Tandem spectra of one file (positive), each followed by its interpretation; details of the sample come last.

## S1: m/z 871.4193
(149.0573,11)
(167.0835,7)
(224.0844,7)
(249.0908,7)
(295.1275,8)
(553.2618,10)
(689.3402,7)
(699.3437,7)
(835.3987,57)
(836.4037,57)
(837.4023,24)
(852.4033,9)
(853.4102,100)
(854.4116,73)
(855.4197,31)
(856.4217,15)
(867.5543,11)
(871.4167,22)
Precursor loses H2O to 853.4102, 2 H2O to 835.3987. Observed at 4.5 min.

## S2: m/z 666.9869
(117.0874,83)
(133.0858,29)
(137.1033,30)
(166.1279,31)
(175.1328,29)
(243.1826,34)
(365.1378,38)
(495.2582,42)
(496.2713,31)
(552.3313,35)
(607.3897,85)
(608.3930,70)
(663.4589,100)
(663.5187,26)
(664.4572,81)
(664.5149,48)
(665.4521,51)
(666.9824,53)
Not annotated. Observed at 6.6 min.

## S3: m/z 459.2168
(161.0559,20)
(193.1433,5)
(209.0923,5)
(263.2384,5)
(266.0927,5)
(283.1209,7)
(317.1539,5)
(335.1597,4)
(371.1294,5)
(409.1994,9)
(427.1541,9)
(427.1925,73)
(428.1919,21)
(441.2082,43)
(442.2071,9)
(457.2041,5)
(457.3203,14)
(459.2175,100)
Precursor loses H2O to 441.2082, CH4O to 427.1925. Observed at 4.1 min.

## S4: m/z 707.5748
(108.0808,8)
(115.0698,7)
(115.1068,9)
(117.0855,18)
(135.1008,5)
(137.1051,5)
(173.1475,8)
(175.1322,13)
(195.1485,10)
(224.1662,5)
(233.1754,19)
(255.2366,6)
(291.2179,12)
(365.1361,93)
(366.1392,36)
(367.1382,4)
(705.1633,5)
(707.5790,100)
Low-mass fragments fit 135.1008 C6H15O3+, 108.0808 C7H10N+. Observed at 7.0 min.

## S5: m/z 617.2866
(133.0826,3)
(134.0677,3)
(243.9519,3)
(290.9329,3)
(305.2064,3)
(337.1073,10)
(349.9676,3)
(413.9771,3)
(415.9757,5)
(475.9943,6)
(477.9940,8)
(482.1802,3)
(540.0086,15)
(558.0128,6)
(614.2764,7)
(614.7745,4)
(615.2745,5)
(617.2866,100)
Ion formula probably C38H42NaO6+. Another ion of the same compound would help confirm this. Observed at 4.3 min.

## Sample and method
Source: Homo sapiens
MS platform: maXis
Run details: clinical group: healthy; material: skin
Project: DrugMetabolism
